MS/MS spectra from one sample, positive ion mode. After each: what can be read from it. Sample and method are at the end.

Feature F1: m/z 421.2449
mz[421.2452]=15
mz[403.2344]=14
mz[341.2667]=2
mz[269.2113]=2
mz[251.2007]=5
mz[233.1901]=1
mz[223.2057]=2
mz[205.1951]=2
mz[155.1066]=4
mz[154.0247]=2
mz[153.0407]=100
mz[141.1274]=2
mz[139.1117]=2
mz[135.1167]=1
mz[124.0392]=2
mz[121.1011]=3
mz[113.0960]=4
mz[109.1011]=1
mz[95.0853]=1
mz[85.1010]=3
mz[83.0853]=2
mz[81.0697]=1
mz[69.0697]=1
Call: Likely formula C21H32N4O5 ([M+H]+, ion C21H33N4O5+). Retention time: 456 s.
Assigned peaks: 421.2452 = C21H33N4O5+ precursor; 251.2007 = C16H27O2+; 153.0407 = C5H5N4O2+

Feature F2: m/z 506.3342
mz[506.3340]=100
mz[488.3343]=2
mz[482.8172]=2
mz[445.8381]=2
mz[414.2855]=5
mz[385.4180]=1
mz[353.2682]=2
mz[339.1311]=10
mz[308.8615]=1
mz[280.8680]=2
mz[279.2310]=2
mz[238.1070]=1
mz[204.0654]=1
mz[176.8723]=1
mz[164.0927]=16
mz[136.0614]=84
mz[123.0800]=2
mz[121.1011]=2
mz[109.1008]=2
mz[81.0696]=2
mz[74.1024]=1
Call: By mass alone: 164.0927 C7H10N5+, 136.0614 C5H6N5+. Commonly read as 136.0614 (protonated adenine), though other structures fit. Retention time: 457 s.

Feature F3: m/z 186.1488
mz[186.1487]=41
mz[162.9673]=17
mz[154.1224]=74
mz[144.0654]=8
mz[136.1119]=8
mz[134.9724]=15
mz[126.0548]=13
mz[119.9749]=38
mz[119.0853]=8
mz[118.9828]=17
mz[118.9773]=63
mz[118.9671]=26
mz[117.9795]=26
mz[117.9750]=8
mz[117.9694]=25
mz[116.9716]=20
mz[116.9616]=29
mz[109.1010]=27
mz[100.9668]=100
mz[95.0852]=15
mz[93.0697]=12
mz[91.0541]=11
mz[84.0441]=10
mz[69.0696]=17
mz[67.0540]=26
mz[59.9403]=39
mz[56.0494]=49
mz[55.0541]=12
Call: Likely formula C10H19NO2 ([M+H]+, ion C10H20NO2+). Some main peaks are unassigned, so the spectrum may be mixed. Retention time: 457 s.

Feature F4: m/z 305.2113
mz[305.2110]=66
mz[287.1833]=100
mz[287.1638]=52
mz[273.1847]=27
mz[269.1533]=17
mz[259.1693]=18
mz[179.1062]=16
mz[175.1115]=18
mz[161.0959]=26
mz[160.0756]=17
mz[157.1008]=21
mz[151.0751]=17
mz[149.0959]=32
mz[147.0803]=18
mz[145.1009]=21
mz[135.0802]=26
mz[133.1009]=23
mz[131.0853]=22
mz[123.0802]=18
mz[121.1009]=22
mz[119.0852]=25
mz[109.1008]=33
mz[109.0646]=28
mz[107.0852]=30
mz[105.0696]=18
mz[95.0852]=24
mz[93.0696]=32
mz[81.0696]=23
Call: Ion formula C19H29O3+; adduct and structure open. Retention time: 467 s.
Assigned peaks: 305.2110 = C19H29O3+ precursor; 273.1847 = C18H25O2+; 259.1693 = C17H23O2+; 179.1062 = C11H15O2+; 175.1115 = C12H15O+; 161.0959 = C11H13O+; 157.1008 = C12H13+; 151.0751 = C9H11O2+; 149.0959 = C10H13O+; 147.0803 = C10H11O+; 145.1009 = C11H13+; 135.0802 = C9H11O+; 133.1009 = C10H13+; 131.0853 = C10H11+; 123.0802 = C8H11O+; 121.1009 = C9H13+; 119.0852 = C9H11+; 109.1008 = C8H13+; 109.0646 = C7H9O+; 107.0852 = C8H11+; 105.0696 = C8H9+; 95.0852 = C7H11+; 93.0696 = C7H9+; 81.0696 = C6H9+

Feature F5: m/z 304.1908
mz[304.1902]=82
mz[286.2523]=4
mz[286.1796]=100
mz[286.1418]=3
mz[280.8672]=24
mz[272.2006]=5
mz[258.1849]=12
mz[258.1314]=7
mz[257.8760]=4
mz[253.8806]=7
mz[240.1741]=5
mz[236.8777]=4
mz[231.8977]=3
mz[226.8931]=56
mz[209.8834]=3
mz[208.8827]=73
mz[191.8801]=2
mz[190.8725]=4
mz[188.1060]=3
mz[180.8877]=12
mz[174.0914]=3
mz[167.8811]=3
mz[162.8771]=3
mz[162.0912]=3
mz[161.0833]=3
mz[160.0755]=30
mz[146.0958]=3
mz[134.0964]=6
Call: Precursor loses H2O to 286.1796, CH2O2 to 258.1849. By mass alone: 134.0964 C9H12N+. Retention time: 468 s.

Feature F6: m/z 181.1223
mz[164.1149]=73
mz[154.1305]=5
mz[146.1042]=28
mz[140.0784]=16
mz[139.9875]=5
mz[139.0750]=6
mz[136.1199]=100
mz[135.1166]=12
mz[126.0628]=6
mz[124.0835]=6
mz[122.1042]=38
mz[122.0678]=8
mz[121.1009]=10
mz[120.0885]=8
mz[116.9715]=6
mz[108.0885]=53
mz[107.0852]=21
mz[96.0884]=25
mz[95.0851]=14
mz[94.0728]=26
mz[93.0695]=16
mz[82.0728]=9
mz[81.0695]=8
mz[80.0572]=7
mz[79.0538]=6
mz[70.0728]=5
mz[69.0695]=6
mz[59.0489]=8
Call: Likely formula C11H16O2 ([M+H]+, ion C11H17O2+). Some main peaks are unassigned, so the spectrum may be mixed. Retention time: 468 s.

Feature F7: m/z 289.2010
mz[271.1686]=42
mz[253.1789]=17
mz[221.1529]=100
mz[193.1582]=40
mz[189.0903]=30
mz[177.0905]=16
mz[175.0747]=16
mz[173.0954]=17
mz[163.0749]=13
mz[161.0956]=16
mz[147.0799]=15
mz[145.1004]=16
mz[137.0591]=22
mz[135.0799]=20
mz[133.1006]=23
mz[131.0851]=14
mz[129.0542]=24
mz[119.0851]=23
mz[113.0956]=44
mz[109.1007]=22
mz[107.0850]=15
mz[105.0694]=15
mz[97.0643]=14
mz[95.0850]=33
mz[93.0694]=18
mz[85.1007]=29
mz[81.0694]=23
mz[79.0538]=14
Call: Likely formula C15H28O5 ([M+H]+, ion C15H29O5+). Retention time: 468 s.
Assigned peaks: 253.1789 = C15H25O3+; 221.1529 = C14H21O2+; 193.1582 = C13H21O+; 173.0954 = C12H13O+; 147.0799 = C10H11O+; 145.1004 = C11H13+; 137.0591 = C8H9O2+; 135.0799 = C9H11O+; 133.1006 = C10H13+; 131.0851 = C10H11+; 129.0542 = C6H9O3+; 119.0851 = C9H11+; 113.0956 = C7H13O+; 109.1007 = C8H13+; 107.0850 = C8H11+; 105.0694 = C8H9+; 97.0643 = C6H9O+; 95.0850 = C7H11+; 93.0694 = C7H9+; 85.1007 = C6H13+; 81.0694 = C6H9+; 79.0538 = C6H7+

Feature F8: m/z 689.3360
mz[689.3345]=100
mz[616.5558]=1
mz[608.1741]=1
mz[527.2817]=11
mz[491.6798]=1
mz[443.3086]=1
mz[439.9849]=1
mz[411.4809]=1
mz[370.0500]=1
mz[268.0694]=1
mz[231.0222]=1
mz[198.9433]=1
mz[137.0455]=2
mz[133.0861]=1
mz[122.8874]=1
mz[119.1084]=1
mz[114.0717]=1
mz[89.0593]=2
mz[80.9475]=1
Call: Precursor loses C6H10O5 to 527.2817. By mass alone: 137.0455 C5H5N4O+, 89.0593 C4H9O2+. Commonly read as 89.0593 (polyethylene glycol unit), though other structures fit. Retention time: 472 s.

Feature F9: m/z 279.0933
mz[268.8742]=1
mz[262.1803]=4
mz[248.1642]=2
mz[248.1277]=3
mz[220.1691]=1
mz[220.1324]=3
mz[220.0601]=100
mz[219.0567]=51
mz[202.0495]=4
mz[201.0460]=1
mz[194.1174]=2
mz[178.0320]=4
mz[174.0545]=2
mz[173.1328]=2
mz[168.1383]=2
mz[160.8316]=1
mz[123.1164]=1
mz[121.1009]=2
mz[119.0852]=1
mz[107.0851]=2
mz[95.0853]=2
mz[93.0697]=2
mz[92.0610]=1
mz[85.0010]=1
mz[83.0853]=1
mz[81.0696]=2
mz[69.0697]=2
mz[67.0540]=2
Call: Ion formula C18H16OP+; adduct and structure open. Some main peaks are unassigned, so the spectrum may be mixed. Retention time: 478 s.

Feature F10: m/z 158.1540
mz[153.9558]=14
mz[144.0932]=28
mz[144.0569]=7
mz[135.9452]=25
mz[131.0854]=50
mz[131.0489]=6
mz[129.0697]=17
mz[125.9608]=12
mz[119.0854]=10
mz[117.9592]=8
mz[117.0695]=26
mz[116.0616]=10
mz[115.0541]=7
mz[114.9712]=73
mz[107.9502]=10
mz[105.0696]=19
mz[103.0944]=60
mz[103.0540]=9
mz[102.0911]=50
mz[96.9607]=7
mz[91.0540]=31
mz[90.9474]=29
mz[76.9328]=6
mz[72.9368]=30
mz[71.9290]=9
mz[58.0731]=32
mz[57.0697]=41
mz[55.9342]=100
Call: Best ion formula, uncertain: C9H20NO+. Some main peaks are unassigned, so the spectrum may be mixed. Retention time: 479 s.

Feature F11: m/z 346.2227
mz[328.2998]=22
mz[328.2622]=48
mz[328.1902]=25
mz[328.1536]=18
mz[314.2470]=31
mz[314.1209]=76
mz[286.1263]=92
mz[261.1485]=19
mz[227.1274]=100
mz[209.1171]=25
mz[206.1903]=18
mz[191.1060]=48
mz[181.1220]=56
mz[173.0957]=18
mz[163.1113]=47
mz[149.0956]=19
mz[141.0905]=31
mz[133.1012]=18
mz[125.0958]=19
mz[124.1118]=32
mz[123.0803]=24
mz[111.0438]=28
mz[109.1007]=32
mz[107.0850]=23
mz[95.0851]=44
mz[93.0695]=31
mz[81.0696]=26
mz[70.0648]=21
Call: By mass alone: 141.0905 C8H13O2+, 133.1012 C10H13+, 125.0958 C8H13O+, 124.1118 C8H14N+, 123.0803 C8H11O+, 111.0438 C6H7O2+, 109.1007 C8H13+, 107.0850 C8H11+, 95.0851 C7H11+, 93.0695 C7H9+, 81.0696 C6H9+, 70.0648 C4H8N+. Commonly read as 70.0648 (proline immonium), though other structures fit. Retention time: 481 s.

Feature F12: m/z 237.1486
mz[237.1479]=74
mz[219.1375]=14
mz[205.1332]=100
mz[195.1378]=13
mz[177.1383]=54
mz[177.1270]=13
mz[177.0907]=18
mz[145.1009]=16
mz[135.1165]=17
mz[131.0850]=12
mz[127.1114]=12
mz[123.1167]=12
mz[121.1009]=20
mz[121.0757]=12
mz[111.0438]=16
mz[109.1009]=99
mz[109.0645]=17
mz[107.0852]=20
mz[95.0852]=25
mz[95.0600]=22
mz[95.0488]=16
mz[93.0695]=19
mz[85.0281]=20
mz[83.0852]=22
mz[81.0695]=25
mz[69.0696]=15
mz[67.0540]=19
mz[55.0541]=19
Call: Ion formula C14H21O3+; adduct and structure open. Retention time: 481 s.
Assigned peaks: 237.1479 = C14H21O3+ precursor; 219.1375 = C14H19O2+; 195.1378 = C12H19O2+; 177.1270 = C12H17O+; 177.0907 = C11H13O2+; 145.1009 = C11H13+; 135.1165 = C10H15+; 131.0850 = C10H11+; 127.1114 = C8H15O+; 123.1167 = C9H15+; 121.1009 = C9H13+; 111.0438 = C6H7O2+; 109.1009 = C8H13+; 109.0645 = C7H9O+; 107.0852 = C8H11+; 95.0852 = C7H11+; 95.0488 = C6H7O+; 93.0695 = C7H9+; 85.0281 = C4H5O2+; 83.0852 = C6H11+; 81.0695 = C6H9+; 69.0696 = C5H9+; 67.0540 = C5H7+; 55.0541 = C4H7+

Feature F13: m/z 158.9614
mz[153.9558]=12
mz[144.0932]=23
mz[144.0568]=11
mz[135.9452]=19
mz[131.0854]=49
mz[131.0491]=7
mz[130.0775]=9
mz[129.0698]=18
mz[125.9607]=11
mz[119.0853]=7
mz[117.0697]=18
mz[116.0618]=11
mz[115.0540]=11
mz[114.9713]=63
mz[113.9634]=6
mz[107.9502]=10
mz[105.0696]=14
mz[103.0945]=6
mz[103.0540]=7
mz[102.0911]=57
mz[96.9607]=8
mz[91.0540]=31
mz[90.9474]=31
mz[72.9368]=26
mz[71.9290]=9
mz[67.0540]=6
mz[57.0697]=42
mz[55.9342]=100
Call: Likely iron adduct ion: FeC3H5NO3+. Retention time: 484 s.

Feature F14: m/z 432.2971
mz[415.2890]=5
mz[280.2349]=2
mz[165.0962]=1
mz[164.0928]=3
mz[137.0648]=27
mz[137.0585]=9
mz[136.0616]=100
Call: Likely formula C23H37N5O3 ([M+H]+, ion C23H38N5O3+). Retention time: 485 s.
Assigned peaks: 137.0585 = C8H9O2+; 136.0616 = C5H6N5+
Structure candidates for C23H37N5O3 [M+H]+, most likely first: O=C(O)CCCCCCCCCCCCCCCCC(=O)Nc1ncnc2nc[nH]c12 (in silico): 0.15; 10-(6-aminopurin-9-yl)-8-oxooctadecanoic acid, CCCCCCCCC(CC(=O)CCCCCCC(=O)O)n1cnc2c(N)ncnc21: 0.06; none of these: 0.79

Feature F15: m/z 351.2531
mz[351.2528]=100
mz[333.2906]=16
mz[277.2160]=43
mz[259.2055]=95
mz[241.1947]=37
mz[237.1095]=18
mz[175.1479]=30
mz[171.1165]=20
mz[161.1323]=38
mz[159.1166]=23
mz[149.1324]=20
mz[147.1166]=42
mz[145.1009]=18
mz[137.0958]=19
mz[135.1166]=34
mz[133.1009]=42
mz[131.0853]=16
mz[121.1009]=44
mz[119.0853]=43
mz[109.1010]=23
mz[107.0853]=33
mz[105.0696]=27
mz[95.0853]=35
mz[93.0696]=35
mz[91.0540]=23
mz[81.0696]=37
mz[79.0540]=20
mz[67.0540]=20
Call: A weak lead: MG 18:4, C21H34O4, [M+H]+. Retention time: 487 s.
Assigned peaks: 351.2528 = C21H35O4+ precursor; 277.2160 = C18H29O2+; 259.2055 = C18H27O+; 241.1947 = C18H25+; 175.1479 = C13H19+; 171.1165 = C13H15+; 161.1323 = C12H17+; 159.1166 = C12H15+; 149.1324 = C11H17+; 147.1166 = C11H15+; 145.1009 = C11H13+; 137.0958 = C9H13O+; 135.1166 = C10H15+; 133.1009 = C10H13+; 131.0853 = C10H11+; 121.1009 = C9H13+; 119.0853 = C9H11+; 109.1010 = C8H13+; 107.0853 = C8H11+; 105.0696 = C8H9+; 95.0853 = C7H11+; 93.0696 = C7H9+; 91.0540 = C7H7+; 81.0696 = C6H9+; 79.0540 = C6H7+; 67.0540 = C5H7+

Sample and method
Mass spectrometer: Orbitrap Fusion Lumos
Method: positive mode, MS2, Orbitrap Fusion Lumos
Material: algal extract
Study: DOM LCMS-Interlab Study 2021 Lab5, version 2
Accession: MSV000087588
